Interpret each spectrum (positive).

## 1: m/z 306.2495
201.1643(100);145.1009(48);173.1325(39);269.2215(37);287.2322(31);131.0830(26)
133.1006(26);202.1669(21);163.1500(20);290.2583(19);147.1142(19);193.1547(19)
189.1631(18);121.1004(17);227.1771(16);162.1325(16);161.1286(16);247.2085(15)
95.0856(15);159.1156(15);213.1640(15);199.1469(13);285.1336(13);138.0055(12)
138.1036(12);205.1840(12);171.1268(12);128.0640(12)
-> Best ion formula, uncertain: C20H33O2+. What was isolated is the M+1 isotope of that ion. RT = 10.4 min

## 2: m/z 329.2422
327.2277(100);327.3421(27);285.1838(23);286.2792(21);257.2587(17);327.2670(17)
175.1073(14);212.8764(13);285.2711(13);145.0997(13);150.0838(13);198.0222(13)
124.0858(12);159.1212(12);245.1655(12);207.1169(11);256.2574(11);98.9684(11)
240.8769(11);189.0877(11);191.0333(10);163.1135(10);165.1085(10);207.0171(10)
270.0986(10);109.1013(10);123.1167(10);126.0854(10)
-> Ranked ion formulas (unconfirmed): C17H33N2O4+ (40% of fragment height). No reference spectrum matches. RT = 13.2 min

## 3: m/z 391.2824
149.0239(100) C8H5O3+;167.0327(10) C8H7O4+;389.3351(8);233.0682(7);322.2538(6);258.8944(6)
134.0935(6);249.0494(6);73.9535(6);196.1274(6);116.9734(6);195.0932(6)
282.2107(6);184.8936(5);98.0568(5);147.1203(5);179.0430(5);106.0615(5)
152.9980(5);189.1669(5);303.1484(5);137.1288(5);185.1505(5);283.1163(5)
367.1849(5);151.9401(5);193.0275(5);187.1139(5) C13H15O+
-> C24H39O4+; most likely C24H38O4 as [M+H]+. No structure assigned. Confidence 0.85. RT = 13.6 min

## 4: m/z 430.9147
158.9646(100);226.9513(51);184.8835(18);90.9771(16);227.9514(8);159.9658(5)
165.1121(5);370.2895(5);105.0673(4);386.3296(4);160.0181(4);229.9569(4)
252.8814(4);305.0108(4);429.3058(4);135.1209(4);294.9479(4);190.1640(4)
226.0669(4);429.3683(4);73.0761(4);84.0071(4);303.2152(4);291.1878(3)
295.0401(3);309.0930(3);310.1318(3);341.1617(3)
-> Reads as inorganic or metal-containing ion. This scan alone may not settle the call. Confidence 0.71. RT = 16.2 min

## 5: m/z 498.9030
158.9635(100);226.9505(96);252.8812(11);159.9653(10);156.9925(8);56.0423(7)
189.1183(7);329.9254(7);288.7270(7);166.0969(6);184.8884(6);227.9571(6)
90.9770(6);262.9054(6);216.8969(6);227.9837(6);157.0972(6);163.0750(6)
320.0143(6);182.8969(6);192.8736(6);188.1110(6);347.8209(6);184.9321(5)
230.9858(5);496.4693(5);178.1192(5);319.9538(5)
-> Reads as inorganic or metal-containing ion. This scan alone may not settle the call. Confidence 0.74. RT = 16.2 min

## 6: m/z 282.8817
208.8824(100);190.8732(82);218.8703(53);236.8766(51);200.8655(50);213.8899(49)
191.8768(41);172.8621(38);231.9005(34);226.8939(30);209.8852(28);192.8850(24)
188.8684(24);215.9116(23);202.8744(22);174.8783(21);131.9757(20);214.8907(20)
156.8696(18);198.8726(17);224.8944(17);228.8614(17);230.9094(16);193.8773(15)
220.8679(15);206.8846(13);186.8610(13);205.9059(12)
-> Reads as inorganic or metal-containing ion. Confidence 0.80. RT = 16.5 min

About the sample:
Sample origin: Homo sapiens
Instrument: maXis
Study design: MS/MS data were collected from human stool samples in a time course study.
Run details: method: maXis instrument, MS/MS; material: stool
Title: Human Stool Study from Human Stool
